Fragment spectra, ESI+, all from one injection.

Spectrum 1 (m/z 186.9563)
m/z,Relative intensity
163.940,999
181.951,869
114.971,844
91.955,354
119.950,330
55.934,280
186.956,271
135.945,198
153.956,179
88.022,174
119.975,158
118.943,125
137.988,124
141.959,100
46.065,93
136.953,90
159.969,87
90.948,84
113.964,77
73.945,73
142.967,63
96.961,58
Reads as inorganic or metal-containing ion. RT 5.6 min.

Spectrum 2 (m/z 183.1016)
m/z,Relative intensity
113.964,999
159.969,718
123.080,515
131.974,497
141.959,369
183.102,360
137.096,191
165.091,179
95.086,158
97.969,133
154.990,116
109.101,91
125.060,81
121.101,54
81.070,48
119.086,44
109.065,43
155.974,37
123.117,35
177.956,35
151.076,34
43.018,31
Ion formula C10H15O3+; adduct and structure open. A better scan would help confirm this. Some main peaks are unassigned, so the spectrum may be mixed. RT 5.6 min.

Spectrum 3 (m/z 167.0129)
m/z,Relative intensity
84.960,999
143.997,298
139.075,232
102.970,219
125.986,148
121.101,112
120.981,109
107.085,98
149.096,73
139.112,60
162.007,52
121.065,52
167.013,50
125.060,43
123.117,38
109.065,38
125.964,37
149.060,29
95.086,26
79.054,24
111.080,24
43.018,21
Reads as inorganic or metal-containing ion. RT 5.7 min.

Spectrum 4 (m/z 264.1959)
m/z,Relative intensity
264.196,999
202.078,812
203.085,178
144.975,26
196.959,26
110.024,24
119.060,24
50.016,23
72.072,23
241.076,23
Ion formula probably C16H26NO2+. RT 5.7 min.

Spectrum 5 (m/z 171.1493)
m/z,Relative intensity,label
171.149,999,precursor
89.071,342,C3H9N2O+ loss of C6H10
83.086,312,C6H11+ loss of C3H8N2O
148.019,178,
72.044,163,C3H6NO+ loss of C6H13N
111.080,146,C7H11O+ loss of C2H8N2
46.065,119,C2H8N+
55.054,58,C4H7+
130.008,53,
69.070,52,C5H9+
125.096,49,C8H13O+ loss of CH6N2
111.044,37,
97.007,35,
93.070,25,C7H9+ loss of C2H10N2O
153.091,22,
97.065,21,C6H9O+ loss of C3H10N2
157.086,21,
125.060,21,
71.049,20,C4H7O+
120.023,19,
88.953,19,
79.054,19,C6H7+ loss of C3H12N2O
C9H19N2O+; most likely C9H18N2O as [M+H]+. No structure assigned. RT 5.7 min.
Structure candidates for C9H18N2O [M+H]+, most likely first: 23% 3-Cyclohexyl-1,1-dimethylurea, CN(C)C(=O)NC1CCCCC1 | 77% other

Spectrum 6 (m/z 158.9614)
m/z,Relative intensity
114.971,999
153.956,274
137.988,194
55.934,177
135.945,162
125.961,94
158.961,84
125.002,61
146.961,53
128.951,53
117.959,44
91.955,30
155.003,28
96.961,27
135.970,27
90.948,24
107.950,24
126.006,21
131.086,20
Reads as inorganic or metal-containing ion. RT 5.7 min.

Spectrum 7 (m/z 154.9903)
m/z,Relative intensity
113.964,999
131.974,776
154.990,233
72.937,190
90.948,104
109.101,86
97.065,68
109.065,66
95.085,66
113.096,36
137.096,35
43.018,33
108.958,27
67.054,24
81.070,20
Reads as iron adduct ion (FeC4H7N2O+). RT 5.7 min.

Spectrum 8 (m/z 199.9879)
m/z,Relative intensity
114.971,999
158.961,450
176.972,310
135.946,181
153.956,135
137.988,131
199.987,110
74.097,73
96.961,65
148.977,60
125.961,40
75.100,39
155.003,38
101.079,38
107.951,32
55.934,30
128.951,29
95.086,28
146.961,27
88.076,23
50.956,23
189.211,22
Reads as inorganic or metal-containing ion. RT 5.7 min.

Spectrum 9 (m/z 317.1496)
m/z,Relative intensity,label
317.150,999,precursor
202.078,409,
203.085,78,
247.107,69,C13H15N2O3+ loss of C4H6O
257.129,50,C15H17N2O2+ loss of C2H4O2
289.156,49,C16H21N2O3+ loss of CO
302.041,28,
299.140,24,C17H19N2O3+ loss of H2O
285.125,20,
214.159,16,
127.849,14,
116.102,14,
225.178,13,
191.071,13,
C17H21N2O4+; most likely C17H20N2O4 as [M+H]+. No structure assigned. RT 5.7 min.

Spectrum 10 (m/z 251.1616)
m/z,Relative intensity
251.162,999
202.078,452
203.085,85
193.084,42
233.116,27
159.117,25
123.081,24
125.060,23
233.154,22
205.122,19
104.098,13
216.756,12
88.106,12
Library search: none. Formula: undetermined. RT 5.7 min.

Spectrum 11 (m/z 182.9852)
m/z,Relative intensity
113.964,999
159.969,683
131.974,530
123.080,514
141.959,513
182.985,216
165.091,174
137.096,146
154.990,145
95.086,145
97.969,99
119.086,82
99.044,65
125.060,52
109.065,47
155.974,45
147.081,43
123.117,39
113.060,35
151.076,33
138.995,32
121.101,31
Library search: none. Formula: undetermined. Neutral losses: CO to 154.990. RT 5.7 min.

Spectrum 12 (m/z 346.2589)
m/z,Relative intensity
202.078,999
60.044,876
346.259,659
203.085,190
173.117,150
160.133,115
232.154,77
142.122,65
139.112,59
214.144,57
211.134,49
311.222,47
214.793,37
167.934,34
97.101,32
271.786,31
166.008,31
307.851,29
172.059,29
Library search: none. Formula: undetermined. Low-mass fragments fit 173.117 C9H17O3+, 160.133 C8H18NO2+, 142.122 C8H16NO+, 139.112 C9H15O+, 60.044 C2H6NO+. RT 5.7 min.

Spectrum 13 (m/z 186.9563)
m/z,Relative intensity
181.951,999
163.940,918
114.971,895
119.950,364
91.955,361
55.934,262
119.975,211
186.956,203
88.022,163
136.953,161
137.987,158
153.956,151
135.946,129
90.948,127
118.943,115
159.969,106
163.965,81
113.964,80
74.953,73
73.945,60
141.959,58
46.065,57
Reads as inorganic or metal-containing ion. RT 5.8 min.

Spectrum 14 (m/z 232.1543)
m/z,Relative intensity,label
202.078,999,
155.107,461,C9H15O2+ loss of C2H7NO2
215.128,375,C11H19O4+ loss of NH3
129.091,340,C7H13O2+
203.082,200,
197.117,165,C11H17O3+ loss of H2O + NH3
97.065,81,C6H9O+
174.127,81,
157.086,64,C8H13O3+ loss of C3H9NO
101.096,48,C6H13O+
168.074,46,
113.096,43,C7H13O+
140.079,35,
106.881,32,
163.963,31,
97.941,29,
Ion formula probably C11H22NO4+. RT 5.8 min.

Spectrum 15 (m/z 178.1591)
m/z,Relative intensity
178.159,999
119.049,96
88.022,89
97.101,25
Ion formula probably C12H20N+. RT 5.8 min.

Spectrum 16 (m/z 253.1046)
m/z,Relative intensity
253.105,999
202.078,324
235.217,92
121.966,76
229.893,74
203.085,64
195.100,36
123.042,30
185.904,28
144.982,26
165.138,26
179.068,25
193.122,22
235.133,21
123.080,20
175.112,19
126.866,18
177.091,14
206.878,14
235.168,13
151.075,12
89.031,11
Ion formula C11H18NaO5+; adduct and structure open. This ion alone may not settle the call. RT 5.8 min.

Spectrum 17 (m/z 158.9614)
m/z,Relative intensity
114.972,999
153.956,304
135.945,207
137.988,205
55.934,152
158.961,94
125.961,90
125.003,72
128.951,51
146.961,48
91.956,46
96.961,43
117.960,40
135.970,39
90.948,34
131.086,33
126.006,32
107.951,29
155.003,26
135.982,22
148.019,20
Reads as inorganic or metal-containing ion. RT 5.8 min.

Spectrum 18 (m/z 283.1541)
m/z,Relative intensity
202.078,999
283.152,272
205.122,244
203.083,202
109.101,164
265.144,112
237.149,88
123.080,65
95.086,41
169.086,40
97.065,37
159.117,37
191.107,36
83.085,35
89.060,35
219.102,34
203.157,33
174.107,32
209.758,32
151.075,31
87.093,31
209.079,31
Ion formula C15H23O5+; adduct and structure open. This ion alone may not settle the call. Some main peaks are unassigned, so the spectrum may be mixed. RT 5.8 min.

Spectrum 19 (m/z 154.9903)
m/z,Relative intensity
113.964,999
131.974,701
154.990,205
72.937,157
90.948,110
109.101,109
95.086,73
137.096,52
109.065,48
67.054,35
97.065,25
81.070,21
Reads as iron adduct ion (FeC4H7N2O+). RT 5.8 min.

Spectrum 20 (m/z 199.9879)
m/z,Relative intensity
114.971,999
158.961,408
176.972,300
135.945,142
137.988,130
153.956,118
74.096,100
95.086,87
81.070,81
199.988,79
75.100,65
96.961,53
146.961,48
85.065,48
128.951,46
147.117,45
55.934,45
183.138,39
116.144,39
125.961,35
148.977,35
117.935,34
Reads as inorganic or metal-containing ion. RT 5.8 min.

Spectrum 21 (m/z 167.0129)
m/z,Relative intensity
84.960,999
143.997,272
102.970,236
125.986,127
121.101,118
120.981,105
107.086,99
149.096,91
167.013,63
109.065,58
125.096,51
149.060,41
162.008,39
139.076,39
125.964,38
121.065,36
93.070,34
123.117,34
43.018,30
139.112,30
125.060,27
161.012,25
Reads as inorganic or metal-containing ion. RT 5.8 min.

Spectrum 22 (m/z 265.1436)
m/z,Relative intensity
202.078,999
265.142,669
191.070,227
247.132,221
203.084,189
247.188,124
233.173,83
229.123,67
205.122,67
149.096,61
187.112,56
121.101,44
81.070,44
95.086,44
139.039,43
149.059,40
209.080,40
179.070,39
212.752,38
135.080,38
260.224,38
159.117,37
C15H21O4+; most likely C15H20O4 as [M+H]+. No structure assigned. RT 5.8 min.

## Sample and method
Listed for the study as a whole: Synechococcus, environmental samples
Acquired on: Orbitrap Exploris 480
Sample: material: algal extract only; method: Pos mode, MS2, Orbitrap Exploris 480, C18
Dataset: DOM Interlab Ring Trial LCMS - Lab 26
